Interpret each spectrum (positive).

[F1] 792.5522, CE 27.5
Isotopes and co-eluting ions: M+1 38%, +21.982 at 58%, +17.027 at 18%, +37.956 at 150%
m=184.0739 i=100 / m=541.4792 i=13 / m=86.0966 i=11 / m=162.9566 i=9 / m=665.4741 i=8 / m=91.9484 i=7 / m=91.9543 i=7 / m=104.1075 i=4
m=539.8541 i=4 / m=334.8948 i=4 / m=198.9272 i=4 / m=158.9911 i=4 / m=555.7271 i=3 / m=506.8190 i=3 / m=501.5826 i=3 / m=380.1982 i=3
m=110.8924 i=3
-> Best ion formula, uncertain: C45H79NO8P+. A better scan would help confirm this. Estimated probability 0.79. Observed at 7.4 min.
Peak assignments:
  184.0739: C5H15NO4P+
  104.1075: C5H14NO+
  86.0966: C5H12N+

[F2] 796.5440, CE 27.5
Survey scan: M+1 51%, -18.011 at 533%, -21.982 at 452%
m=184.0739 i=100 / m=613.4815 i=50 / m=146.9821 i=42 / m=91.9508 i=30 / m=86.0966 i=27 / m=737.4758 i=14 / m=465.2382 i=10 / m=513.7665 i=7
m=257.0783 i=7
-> Best ion formula, uncertain: C42H80NNaO9P+. Another ion of the same compound would help confirm this. Estimated probability 0.89. Observed at 7.3 min.
Peak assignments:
  737.4758: C39H71NaO9P+
  465.2382: C23H39NaO6P+
  146.9821: C2H5NaO4P+
  86.0966: C5H12N+

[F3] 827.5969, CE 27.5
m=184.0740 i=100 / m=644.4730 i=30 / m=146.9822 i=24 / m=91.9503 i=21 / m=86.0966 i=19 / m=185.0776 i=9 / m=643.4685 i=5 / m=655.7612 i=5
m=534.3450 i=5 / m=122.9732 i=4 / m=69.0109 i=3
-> Likely the lipid PC 38:4;O (C46H84NO9P, [M+H]+). The selected precursor is its M+1 isotope peak. Estimated probability 0.72. The spectrum may be mixed. Observed at 7.4 min.

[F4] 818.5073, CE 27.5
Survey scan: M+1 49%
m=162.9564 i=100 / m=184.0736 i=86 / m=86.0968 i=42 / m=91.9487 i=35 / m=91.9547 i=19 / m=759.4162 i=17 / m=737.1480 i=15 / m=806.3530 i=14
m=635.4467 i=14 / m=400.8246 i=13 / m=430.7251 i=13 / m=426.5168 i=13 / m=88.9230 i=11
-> Likely the lipid PC 36:5 (C44H78NO8P, [M+K]+). Another ion of the same compound would help confirm this. Estimated probability 0.85. Observed at 7.4 min.
Peak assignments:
  162.9564: C2H5KO4P+
  86.0968: C5H12N+

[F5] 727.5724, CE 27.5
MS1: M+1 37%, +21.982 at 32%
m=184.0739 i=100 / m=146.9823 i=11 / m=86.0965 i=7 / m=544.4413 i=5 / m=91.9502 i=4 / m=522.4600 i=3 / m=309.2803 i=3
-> Likely formula C41H79N2O6P ([M+H]+, ion C41H80N2O6P+). Class: Sphingolipids. Estimated probability 0.87. Observed at 7.4 min.
Peak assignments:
  184.0739: C5H15NO4P+
  86.0965: C5H12N+

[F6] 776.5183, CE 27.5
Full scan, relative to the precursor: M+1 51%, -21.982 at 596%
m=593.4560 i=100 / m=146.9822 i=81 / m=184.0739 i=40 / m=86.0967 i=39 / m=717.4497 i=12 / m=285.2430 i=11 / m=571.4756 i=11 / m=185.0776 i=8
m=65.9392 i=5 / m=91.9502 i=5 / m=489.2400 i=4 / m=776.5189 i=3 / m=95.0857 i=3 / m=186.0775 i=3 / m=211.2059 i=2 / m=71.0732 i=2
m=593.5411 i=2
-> Tentatively the lipid PC 34:4 (C42H76NO8P, [M+Na]+). Estimated probability 0.52. Observed at 7.4 min.
Peak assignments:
  776.5189: C42H76NNaO8P+ precursor
  717.4497: C39H67NaO8P+
  489.2400: C25H39NaO6P+
  285.2430: C17H33O3+
  146.9822: C2H5NaO4P+
  86.0967: C5H12N+

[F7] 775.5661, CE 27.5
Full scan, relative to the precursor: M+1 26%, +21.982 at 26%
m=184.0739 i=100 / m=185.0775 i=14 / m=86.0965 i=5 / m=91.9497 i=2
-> Likely the lipid PC 34:2;O (C42H80NO9P, [M+H]+). The selected precursor is its M+1 isotope peak. Estimated probability 0.80. Observed at 7.4 min.

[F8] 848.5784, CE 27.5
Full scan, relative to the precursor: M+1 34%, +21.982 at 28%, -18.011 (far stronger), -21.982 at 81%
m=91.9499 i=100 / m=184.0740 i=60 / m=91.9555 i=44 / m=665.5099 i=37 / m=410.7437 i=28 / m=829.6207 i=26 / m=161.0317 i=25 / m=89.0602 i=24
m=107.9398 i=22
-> Best ion formula, uncertain: C48H83NO9P+. Some main peaks are unassigned, so the spectrum may be mixed. Observed at 7.3 min.

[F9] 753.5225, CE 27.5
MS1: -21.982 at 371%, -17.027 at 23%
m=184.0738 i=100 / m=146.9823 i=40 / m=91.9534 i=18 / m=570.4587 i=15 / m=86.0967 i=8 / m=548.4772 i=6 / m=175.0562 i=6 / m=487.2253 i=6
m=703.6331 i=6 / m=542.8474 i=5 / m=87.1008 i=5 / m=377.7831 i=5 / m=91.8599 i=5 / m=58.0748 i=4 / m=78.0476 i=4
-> Ion formula C40H76NNaO8P+; adduct and structure open. The selected precursor is its M+1 isotope peak. Estimated probability 0.96. Observed at 7.3 min.

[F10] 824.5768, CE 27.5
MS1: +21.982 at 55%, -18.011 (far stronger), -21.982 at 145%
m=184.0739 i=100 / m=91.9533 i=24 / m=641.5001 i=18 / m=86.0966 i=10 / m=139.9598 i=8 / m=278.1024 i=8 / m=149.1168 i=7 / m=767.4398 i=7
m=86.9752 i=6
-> Small ions: 149.1168 C7H17O3+, 86.0966 C5H12N+. Formula: undetermined. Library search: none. Observed at 7.3 min.

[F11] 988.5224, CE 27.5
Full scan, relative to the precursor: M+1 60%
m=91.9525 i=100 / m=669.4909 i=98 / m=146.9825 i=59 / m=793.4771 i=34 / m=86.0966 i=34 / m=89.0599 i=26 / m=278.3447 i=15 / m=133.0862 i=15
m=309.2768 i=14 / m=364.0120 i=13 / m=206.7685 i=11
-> Small ions: 89.0599 C4H9O2+, 86.0966 C5H12N+. Formula: undetermined. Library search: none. Observed at 7.4 min.

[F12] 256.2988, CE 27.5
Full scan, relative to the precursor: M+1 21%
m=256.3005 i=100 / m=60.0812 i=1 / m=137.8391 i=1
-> [M]+ of C17H38N; probably Trimethyltetradecylammonium, CCCCCCCCCCCCCC[N+](C)(C)C or a near isomer. Class: Organonitrogen compounds. A better scan would help confirm this. Estimated probability 0.73. Observed at 7.4 min.
Candidates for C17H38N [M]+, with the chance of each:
  Trimethyltetradecylammonium, CCCCCCCCCCCCCC[N+](C)(C)C, p=0.73
  something else, p=0.27
Peak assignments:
  256.3005: C17H38N+ precursor
  60.0812: C3H10N+

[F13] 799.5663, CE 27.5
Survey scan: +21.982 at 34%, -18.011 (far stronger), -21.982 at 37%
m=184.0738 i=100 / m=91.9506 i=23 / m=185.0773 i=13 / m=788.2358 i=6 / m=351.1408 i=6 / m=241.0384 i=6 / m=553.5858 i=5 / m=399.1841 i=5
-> Likely the lipid PC 36:4;O (C44H80NO9P, [M+H]+). The selected precursor is its M+1 isotope peak. Estimated probability 0.80. Observed at 7.3 min.

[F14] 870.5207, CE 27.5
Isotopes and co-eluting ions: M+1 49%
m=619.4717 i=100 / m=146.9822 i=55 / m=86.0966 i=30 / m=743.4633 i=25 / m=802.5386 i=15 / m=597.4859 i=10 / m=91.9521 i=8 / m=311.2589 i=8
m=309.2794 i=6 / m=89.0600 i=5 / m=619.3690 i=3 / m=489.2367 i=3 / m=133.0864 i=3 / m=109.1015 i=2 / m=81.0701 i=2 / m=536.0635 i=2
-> Small ions: 89.0600 C4H9O2+, 86.0966 C5H12N+. Formula: undetermined. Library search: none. Observed at 7.4 min.

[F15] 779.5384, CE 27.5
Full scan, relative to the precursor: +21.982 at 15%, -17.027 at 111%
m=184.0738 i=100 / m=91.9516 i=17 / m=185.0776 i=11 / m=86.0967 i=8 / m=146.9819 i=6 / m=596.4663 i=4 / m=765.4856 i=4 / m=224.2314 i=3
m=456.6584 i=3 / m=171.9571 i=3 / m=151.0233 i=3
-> Likely the lipid PC 36:6 (C44H76NO8P, [M+H]+). The selected precursor is its M+1 isotope peak. Estimated probability 0.77. Observed at 7.4 min.

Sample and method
Mass spectrometer: Thermo Q Exactive Orbitrap
Run type: pooled QC
This injection: material: Blood (plasma); chromatography: Reversed phase; Thermo Acclaim C30 (150 x 2.1mm,3um)
Study: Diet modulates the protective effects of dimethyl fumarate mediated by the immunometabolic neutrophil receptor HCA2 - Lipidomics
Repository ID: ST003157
